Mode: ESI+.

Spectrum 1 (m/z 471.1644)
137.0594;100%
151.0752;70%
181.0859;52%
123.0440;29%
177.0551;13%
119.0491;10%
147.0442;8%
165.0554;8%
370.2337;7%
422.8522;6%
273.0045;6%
Likely formula C25H26O9 ([M+H]+, ion C25H27O9+). Confidence 0.71. Retention 8.5 min.
Peak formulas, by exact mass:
119.0491: C8H7O+
123.0440: C7H7O2+
137.0594: C8H9O2+
147.0442: C9H7O2+
151.0752: C9H11O2+
177.0551: C10H9O3+
181.0859: C10H13O3+

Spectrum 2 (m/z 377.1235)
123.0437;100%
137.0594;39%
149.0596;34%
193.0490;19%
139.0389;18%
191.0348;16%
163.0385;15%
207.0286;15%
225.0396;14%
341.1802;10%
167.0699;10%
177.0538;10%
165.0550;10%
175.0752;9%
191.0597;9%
Likely formula C19H20O8 ([M+H]+, ion C19H21O8+). This scan alone may not settle the call. Confidence 0.74. Retention 8.1 min.
Peak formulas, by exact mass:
123.0437: C7H7O2+
137.0594: C8H9O2+
139.0389: C7H7O3+
149.0596: C9H9O2+
163.0385: C9H7O3+
165.0550: C9H9O3+
167.0699: C9H11O3+
175.0752: C11H11O2+
177.0538: C10H9O3+
193.0490: C10H9O4+
207.0286: C10H7O5+
225.0396: C10H9O6+

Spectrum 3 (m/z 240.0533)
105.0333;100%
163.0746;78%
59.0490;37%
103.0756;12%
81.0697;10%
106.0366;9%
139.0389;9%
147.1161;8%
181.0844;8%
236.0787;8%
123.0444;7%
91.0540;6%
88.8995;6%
Tentative formulas, best first: C10H11ClN3O2+ (79% of fragment height). Top candidate: [M+H]+ of C10H10ClN3O2. If C10H11ClN3O2+: peaks explained: 123.0444 C7H7O2+, 105.0333 C7H5O+, 91.0540 C7H7+, 81.0697 C6H9+, 59.0490 C3H7O+. Retention 8.2 min.

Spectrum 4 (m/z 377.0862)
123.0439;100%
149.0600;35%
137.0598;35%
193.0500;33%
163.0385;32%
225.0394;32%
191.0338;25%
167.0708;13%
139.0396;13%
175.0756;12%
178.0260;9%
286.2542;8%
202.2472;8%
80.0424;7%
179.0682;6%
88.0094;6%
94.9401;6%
Tentative composition C18H17O9+. Confidence 0.76. Retention 8.0 min.
Peak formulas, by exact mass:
123.0439: C7H7O2+
137.0598: C8H9O2+
139.0396: C7H7O3+
149.0600: C9H9O2+
163.0385: C9H7O3+
167.0708: C9H11O3+
175.0756: C11H11O2+
191.0338: C10H7O4+
193.0500: C10H9O4+
225.0394: C10H9O6+

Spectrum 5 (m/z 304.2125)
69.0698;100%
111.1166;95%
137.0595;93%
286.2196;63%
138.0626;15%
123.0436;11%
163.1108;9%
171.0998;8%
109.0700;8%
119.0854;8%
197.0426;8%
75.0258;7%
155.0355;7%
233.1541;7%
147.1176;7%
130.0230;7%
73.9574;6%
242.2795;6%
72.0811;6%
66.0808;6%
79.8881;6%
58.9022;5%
Small ions: 111.1166 C8H15+, 72.0811 C4H10N+, 69.0698 C5H9+. Tentative formulas, best first: C15H30NO5+ (53% of fragment height). Retention 8.0 min.

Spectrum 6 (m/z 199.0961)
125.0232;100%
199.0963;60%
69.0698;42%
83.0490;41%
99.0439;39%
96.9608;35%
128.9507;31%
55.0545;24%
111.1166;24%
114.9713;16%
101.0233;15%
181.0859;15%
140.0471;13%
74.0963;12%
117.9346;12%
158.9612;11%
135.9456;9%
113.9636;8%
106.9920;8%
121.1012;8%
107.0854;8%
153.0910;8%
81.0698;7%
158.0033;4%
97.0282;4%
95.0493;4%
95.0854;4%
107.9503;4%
Likely formula C10H14O4 ([M+H]+, ion C10H15O4+). Confidence 0.85. Retention 8.4 min.
Peak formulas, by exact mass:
55.0545: C4H7+
69.0698: C5H9+
81.0698: C6H9+
83.0490: C5H7O+
97.0282: C5H5O2+
99.0439: C5H7O2+
101.0233: C4H5O3+
107.0854: C8H11+
111.1166: C8H15+
121.1012: C9H13+
125.0232: C6H5O3+
140.0471: C7H8O3+•
153.0910: C9H13O2+
181.0859: C10H13O3+
199.0963: precursor

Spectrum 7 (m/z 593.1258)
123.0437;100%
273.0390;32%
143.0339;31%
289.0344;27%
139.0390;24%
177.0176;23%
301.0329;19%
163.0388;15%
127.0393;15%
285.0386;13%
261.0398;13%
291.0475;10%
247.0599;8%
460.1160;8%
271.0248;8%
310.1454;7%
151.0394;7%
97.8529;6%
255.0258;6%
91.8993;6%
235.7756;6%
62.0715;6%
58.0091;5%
Small ions: 143.0339 C6H7O4+, 139.0390 C7H7O3+, 127.0393 C6H7O3+, 123.0437 C7H7O2+. Retention 8.0 min.

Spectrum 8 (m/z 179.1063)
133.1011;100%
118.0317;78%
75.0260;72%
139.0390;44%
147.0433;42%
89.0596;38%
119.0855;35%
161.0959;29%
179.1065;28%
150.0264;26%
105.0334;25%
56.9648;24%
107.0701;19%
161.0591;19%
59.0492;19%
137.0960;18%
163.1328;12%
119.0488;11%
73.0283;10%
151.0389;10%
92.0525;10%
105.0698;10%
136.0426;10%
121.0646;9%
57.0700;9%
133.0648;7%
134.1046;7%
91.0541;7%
Likely formula C11H14O2 ([M+H]+, ion C11H15O2+). Retention 8.1 min.

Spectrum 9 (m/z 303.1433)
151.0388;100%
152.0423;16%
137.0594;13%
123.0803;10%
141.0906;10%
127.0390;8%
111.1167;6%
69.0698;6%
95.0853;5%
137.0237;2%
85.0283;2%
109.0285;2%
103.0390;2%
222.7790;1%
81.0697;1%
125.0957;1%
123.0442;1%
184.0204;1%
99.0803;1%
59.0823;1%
Tentative composition C14H23O7+. Confidence 0.77. Retention 8.5 min.
Peak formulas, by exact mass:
69.0698: C5H9+
95.0853: C7H11+
111.1167: C8H15+
123.0803: C8H11O+
127.0390: C6H7O3+
137.0594: C8H9O2+
141.0906: C8H13O2+
151.0388: C8H7O3+

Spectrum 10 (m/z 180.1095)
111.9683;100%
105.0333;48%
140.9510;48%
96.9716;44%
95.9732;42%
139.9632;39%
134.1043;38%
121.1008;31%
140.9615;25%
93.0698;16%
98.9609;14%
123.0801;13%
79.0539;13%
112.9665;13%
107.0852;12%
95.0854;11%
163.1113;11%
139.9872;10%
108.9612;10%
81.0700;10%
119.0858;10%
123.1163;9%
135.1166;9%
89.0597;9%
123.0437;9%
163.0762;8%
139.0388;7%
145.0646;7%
Tentative composition C11H15O2+. The selected precursor is its M+1 isotope peak. Retention 7.8 min.

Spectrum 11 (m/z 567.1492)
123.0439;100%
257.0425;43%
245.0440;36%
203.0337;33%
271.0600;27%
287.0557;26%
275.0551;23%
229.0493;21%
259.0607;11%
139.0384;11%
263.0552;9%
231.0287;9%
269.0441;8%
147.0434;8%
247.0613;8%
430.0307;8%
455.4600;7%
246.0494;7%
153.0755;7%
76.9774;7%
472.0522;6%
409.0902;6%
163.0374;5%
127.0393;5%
Small ions: 153.0755 C5H13O5+, 139.0384 C7H7O3+, 127.0393 C6H7O3+, 123.0439 C7H7O2+. Tentative formulas, best first: C24H32NaO12S+ (90% of fragment height). Retention 7.9 min.

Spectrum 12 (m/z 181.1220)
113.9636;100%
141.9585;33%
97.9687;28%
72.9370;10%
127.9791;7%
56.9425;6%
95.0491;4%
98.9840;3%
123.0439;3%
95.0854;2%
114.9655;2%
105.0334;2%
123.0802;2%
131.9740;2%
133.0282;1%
Tentative composition C11H17O2+. Another ion of the same compound would help confirm this. Some main peaks are unassigned, so the spectrum may be mixed. Retention 7.9 min.

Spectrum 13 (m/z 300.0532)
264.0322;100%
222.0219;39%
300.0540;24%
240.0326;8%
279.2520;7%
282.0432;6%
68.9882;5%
Tentative composition C12H14NO6S+. Confidence 0.78. Retention 8.0 min.
Peak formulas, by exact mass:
222.0219: C10H8NO3S+
240.0326: C10H10NO4S+
264.0322: C12H10NO4S+
282.0432: C12H12NO5S+
300.0540: precursor

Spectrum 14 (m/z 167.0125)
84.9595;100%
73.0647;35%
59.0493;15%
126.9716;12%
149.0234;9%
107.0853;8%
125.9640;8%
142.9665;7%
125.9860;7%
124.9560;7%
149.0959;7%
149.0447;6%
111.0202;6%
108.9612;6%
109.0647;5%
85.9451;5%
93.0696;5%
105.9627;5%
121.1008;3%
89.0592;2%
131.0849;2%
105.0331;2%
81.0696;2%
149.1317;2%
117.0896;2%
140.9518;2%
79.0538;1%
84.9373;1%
Small ions: 59.0493 C3H7O+. Retention 8.4 min.

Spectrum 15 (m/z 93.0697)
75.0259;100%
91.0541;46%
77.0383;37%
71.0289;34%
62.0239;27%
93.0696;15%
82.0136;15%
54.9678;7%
Ion formula C7H9+; adduct and structure open. Possibly formed in the source. Some main peaks are unassigned, so the spectrum may be mixed. Retention 8.0 min.

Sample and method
Listed for the study as a whole: Aspergillaceae sp., Meruliaceae sp.
Mass spectrometer: Q Exactive Plus
Study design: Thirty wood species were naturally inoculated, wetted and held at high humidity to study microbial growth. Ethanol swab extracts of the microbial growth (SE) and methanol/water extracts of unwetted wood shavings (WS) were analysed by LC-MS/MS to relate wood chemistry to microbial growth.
This injection: extract: 50/50 methanol/water; material: unwetted wood shavings
Title: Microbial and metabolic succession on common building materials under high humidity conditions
